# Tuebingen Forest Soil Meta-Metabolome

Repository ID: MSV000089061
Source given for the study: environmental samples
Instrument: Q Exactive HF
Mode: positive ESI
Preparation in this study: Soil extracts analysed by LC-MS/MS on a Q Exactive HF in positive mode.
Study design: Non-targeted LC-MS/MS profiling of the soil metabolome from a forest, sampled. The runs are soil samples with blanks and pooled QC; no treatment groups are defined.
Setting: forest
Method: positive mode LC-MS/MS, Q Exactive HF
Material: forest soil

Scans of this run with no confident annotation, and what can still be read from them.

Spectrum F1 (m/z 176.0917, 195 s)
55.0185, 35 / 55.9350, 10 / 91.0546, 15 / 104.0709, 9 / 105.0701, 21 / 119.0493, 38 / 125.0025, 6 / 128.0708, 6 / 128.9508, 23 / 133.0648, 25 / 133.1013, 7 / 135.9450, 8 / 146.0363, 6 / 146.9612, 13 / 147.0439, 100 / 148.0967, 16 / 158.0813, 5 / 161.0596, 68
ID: Best ion formula, uncertain: C7H14NO4+. Some main peaks are unassigned, so the spectrum may be mixed.

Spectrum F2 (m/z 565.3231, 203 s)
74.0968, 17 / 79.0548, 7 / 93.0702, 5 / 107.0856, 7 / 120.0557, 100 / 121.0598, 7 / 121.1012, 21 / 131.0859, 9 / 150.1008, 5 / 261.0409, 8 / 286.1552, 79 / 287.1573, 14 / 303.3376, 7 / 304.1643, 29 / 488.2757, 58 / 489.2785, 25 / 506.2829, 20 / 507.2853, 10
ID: Low-mass fragments fit 120.0557 C6H6N3+, 107.0856 C8H11+, 93.0702 C7H9+, 79.0548 C6H7+, 74.0968 C4H12N+. Candidate ion formulas, none certain: C28H45N4O8+, score 0.14.

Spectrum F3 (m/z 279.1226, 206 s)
74.0970, 100 / 81.0705, 25 "C6H9+" / 107.0859, 52 "C8H11+" / 119.0859, 31 "C9H11+" / 133.1008, 25 / 145.1013, 35 / 147.1161, 25 / 159.1171, 31 / 173.1324, 24 "C13H17+" / 175.1117, 26 "C12H15O+" / 187.1115, 30 "C13H15O+" / 189.1273, 28 "C13H17O+" / 205.1226, 43 "C13H17O2+" / 217.1216, 45 / 233.1167, 64 "C14H17O3+" / 235.1326, 31 "C14H19O3+" / 263.1278, 62 / 279.1226, 24 "C15H19O5+ precursor"
ID: Ion C15H19O5+, likely [M+H]+ of C15H18O5; structure open. Estimated probability 0.72.

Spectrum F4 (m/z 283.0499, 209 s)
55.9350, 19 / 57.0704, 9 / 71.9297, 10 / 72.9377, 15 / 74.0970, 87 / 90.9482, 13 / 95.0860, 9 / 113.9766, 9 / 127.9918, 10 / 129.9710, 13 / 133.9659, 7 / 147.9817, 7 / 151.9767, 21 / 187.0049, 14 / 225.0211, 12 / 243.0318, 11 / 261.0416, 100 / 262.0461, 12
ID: Likely iron adduct ion: FeC11H17NO4+. Estimated probability 0.87.

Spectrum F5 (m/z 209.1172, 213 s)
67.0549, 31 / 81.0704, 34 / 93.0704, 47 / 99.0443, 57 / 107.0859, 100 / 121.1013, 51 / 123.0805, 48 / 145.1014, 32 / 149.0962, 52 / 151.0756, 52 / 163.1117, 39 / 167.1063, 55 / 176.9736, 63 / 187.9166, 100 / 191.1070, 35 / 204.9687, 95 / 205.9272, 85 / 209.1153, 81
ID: Precursor loses H2O to 191.1070, C2H2O to 167.1063, CH2O2 to 163.1117. Low-mass fragments fit 163.1117 C11H15O+, 151.0756 C9H11O2+, 123.0805 C8H11O+, 107.0859 C8H11+, 99.0443 C5H7O2+, 93.0704 C7H9+, 81.0704 C6H9+.

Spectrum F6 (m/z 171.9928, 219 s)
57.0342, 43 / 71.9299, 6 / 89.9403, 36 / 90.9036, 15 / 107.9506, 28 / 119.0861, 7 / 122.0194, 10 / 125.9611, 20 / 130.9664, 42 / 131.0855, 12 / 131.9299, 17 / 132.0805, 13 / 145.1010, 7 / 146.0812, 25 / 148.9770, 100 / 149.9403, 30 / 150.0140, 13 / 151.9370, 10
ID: Likely iron adduct ion: FeC4H8N2O2+. Estimated probability 0.94.

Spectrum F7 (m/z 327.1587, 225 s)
74.0970, 100 / 95.0858, 10 "C7H11+" / 107.0855, 10 "C8H11+" / 109.0650, 11 "C7H9O+" / 131.0492, 14 "C9H7O+" / 131.0857, 10 / 133.0649, 26 "C9H9O+" / 137.0596, 78 "C8H9O2+" / 145.0648, 10 "C10H9O+" / 147.0804, 11 / 159.0806, 10 "C11H11O+" / 163.0754, 43 "C10H11O2+" / 187.1112, 21 "C13H15O+" / 213.1270, 11 "C15H17O+" / 253.1936, 19 / 265.1569, 9 / 271.2053, 11 / 283.1687, 16 "C19H23O2+"
ID: Composition C20H23O4+; not identified further. Estimated probability 1.00.

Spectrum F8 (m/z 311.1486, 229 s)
74.0970, 100 / 107.0859, 23 "C8H11+" / 147.0803, 28 / 159.0803, 25 "C11H11O+" / 159.1173, 18 / 173.0959, 17 "C12H13O+" / 185.0963, 22 "C13H13O+" / 187.1116, 19 "C13H15O+" / 201.1273, 19 "C14H17O+" / 205.1221, 19 "C13H17O2+" / 211.1126, 23 "C15H15O+" / 219.1372, 28 / 225.1271, 22 / 229.1232, 21 "C15H17O2+" / 247.1323, 42 "C15H19O3+" / 267.1377, 21 / 267.1741, 45 / 293.1387, 20 "C16H21O5+"
ID: Ion C16H23O6+, likely [M+H]+ of C16H22O6; structure open. Estimated probability 0.80.

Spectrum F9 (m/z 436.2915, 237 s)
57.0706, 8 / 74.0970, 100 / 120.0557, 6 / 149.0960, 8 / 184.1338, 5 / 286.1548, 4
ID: Low-mass fragments fit 120.0557 C6H6N3+, 74.0970 C4H12N+. Candidate ion formulas, none certain: C22H38N5O4+, score 0.28; C21H42NO8+, score 0.12.

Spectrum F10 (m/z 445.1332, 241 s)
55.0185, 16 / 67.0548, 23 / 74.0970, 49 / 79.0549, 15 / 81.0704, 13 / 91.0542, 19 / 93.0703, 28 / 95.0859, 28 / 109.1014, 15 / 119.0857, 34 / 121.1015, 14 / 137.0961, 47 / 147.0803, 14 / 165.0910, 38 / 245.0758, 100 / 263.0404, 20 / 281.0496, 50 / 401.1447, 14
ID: Precursor loses CO2 to 401.1447. Low-mass fragments fit 137.0961 C9H13O+, 119.0857 C9H11+, 109.1014 C8H13+, 95.0859 C7H11+, 93.0703 C7H9+, 91.0542 C7H7+, 81.0704 C6H9+, 67.0548 C5H7+. Often a marker: 91.0542 (benzyl or tropylium); isomers are possible.

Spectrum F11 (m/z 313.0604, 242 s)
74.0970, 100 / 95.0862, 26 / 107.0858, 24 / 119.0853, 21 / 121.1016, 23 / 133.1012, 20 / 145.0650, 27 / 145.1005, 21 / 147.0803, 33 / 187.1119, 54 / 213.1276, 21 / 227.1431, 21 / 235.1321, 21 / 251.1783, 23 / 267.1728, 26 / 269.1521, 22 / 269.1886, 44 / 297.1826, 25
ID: Low-mass fragments fit 107.0858 C8H11+, 74.0970 C4H12N+.

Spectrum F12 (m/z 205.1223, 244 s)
81.0702, 4 "C6H9+" / 93.0707, 5 "C7H9+" / 105.0702, 7 "C8H9+" / 107.0857, 4 "C8H11+" / 119.0857, 8 "C9H11+" / 121.1011, 5 / 131.0852, 4 / 133.1016, 5 / 145.1014, 7 / 147.1166, 11 / 149.0958, 5 / 159.1166, 6 / 161.0963, 5 "C11H13O+" / 161.1322, 12 "C12H17+" / 184.9693, 13 / 185.0473, 5 / 203.0595, 6 / 205.1221, 100 "C13H17O2+ precursor"
ID: Composition C13H17O2+; not identified further. Estimated probability 0.99.

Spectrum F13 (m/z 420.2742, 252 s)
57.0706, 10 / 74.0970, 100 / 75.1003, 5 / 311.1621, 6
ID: Low-mass fragments fit 74.0970 C4H12N+. Candidate ion formulas, none certain: C24H38NO5+, score 0.75.

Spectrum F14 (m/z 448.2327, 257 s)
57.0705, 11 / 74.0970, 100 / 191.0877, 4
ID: Low-mass fragments fit 74.0970 C4H12N+. Candidate ion formulas, none certain: C24H34NO7+, score 0.62.

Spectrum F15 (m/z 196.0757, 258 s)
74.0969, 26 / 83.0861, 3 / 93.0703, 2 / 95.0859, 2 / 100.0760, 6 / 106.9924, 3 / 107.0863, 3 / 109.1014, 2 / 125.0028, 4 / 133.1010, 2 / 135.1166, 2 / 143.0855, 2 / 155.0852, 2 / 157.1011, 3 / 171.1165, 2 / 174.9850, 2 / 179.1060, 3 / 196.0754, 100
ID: Low-mass fragments fit 100.0760 C5H10NO+, 93.0703 C7H9+, 83.0861 C6H11+, 74.0969 C4H12N+.

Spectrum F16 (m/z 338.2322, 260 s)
57.0705, 11 "C4H9+" / 74.0970, 100 "C4H12N+" / 81.0702, 5 "C6H9+" / 95.0855, 4 "C7H11+" / 107.0856, 6 "C8H11+" / 119.0852, 4 "C9H11+" / 137.0598, 8 "C8H9O2+" / 215.0332, 4 / 215.1066, 13 / 217.1216, 5 / 229.1231, 5 / 231.1376, 7 / 247.1320, 4 / 259.1354, 5 / 275.1269, 4
ID: Best ion formula, uncertain: C19H32NO4+. Another ion of the same compound would help confirm this. Estimated probability 0.72.

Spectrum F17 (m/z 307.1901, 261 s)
74.0970, 14 / 107.0858, 97 "C8H11+" / 121.1012, 24 / 145.1011, 14 / 149.0960, 20 / 167.1066, 100 "C10H15O2+" / 168.1098, 14 / 171.1165, 20 "C13H15+" / 175.1116, 18 "C12H15O+" / 191.1428, 14 "C13H19O+" / 197.1321, 14 "C15H17+" / 215.1431, 19 "C15H19O+" / 243.1375, 14 "C16H19O2+" / 247.1688, 21 "C16H23O2+" / 261.1477, 54 / 261.1838, 28 / 289.1786, 25 / 307.1895, 29 "C18H27O4+ precursor"
ID: Best ion formula, uncertain: C18H27O4+. Estimated probability 0.80.

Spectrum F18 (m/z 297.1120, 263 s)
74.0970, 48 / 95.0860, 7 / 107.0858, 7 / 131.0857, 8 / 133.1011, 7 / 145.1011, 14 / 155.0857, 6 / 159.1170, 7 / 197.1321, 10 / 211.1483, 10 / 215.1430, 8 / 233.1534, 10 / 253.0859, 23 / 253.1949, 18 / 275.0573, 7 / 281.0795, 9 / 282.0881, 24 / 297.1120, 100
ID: Ion C18H17O4+, likely [M+H]+ of C18H16O4; structure open.

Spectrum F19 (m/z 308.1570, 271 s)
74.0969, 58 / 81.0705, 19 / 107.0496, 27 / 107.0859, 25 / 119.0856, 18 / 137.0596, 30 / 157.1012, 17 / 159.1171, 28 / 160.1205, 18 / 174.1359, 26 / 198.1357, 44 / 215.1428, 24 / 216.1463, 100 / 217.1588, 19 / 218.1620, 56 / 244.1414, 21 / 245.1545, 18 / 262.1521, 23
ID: Composition C17H23O5+; not identified further. The selected precursor is its M+1 isotope peak. Estimated probability 0.92.

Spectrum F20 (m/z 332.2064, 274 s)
57.0705, 10 "C4H9+" / 74.0970, 100 "C4H12N+" / 95.0858, 7 "C7H11+" / 107.0858, 10 "C8H11+" / 109.1013, 7 "C8H13+" / 121.1013, 8 / 159.1169, 7 / 199.1479, 9 "C15H19+" / 213.1270, 7 "C15H17O+" / 215.1430, 12 "C15H19O+" / 227.1433, 7 / 231.1376, 10 "C15H19O2+" / 245.1540, 6 / 251.1792, 9 / 269.1902, 21 / 277.1435, 8 / 287.1995, 22 / 315.1949, 29
ID: Best ion formula, uncertain: C16H30NO6+. Another ion of the same compound would help confirm this. Estimated probability 0.56.

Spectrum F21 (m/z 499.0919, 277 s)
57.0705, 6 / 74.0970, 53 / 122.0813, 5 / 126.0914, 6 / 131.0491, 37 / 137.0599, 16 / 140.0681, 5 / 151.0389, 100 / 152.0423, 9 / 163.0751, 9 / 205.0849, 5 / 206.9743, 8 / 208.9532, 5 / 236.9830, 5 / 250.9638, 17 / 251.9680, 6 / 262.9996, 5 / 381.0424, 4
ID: Low-mass fragments fit 151.0389 C8H7O3+, 137.0599 C8H9O2+, 126.0914 C7H12NO+, 74.0970 C4H12N+.

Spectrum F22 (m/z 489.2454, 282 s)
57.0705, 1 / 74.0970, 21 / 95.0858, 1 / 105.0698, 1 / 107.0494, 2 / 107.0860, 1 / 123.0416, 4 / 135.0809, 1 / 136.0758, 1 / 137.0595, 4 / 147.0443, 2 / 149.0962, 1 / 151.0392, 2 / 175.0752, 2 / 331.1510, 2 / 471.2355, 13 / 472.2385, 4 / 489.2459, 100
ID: Best ion formula, uncertain: C25H38NaO8+.

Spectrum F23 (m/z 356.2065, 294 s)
57.0706, 10 "C4H9+" / 69.0341, 11 "C4H5O+" / 74.0970, 100 / 81.0704, 8 "C6H9+" / 137.0597, 34 "C8H9O2+" / 147.0804, 31 / 151.0389, 11 "C8H7O3+" / 161.0963, 11 "C11H13O+" / 187.1117, 44 "C13H15O+" / 189.0913, 10 "C12H13O2+" / 269.1892, 19 / 299.1997, 8 / 311.1998, 16 / 313.1772, 46 / 314.1803, 15 / 315.1952, 64 / 316.1977, 14 / 339.1950, 12
ID: Best ion formula, uncertain: C18H30NO6+. This spectrum alone may not be enough to confirm it. Estimated probability 0.63.

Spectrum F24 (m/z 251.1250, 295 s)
69.0705, 20 "C5H9+" / 81.0704, 31 "C6H9+" / 93.0705, 22 "C7H9+" / 95.0858, 33 "C7H11+" / 105.0702, 23 "C8H9+" / 107.0857, 33 "C8H11+" / 109.1013, 25 "C8H13+" / 119.0856, 28 "C9H11+" / 121.1012, 22 / 123.0439, 22 "C7H7O2+" / 133.1017, 20 / 145.1014, 19 / 147.1165, 22 / 161.1320, 19 / 189.1277, 18 / 209.1333, 22 / 233.1540, 19 / 251.1255, 100 "C12H20NaO4+ precursor"
ID: A weak lead: FA 12:2;O2, C12H20O4, [M+Na]+. Another ion of the same compound would help confirm this. Estimated probability 0.69.

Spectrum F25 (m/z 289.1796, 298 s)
81.0704, 17 "C6H9+" / 95.0859, 22 "C7H11+" / 97.1016, 17 "C7H13+" / 107.0858, 20 "C8H11+" / 109.1015, 33 "C8H13+" / 119.0857, 16 "C9H11+" / 121.0650, 28 "C8H9O+" / 135.0806, 16 "C9H11O+" / 145.1013, 19 / 147.0804, 47 / 159.1170, 19 / 161.0960, 29 "C11H13O+" / 173.0962, 22 "C12H13O+" / 191.0339, 21 / 225.1636, 23 "C17H21+" / 243.1380, 17 "C16H19O2+" / 243.1740, 75 "C17H23O+" / 289.1794, 100 "C18H25O3+ precursor"
ID: Ion C18H25O3+, likely [M+H]+ of C18H24O3; structure open. Estimated probability 0.82.
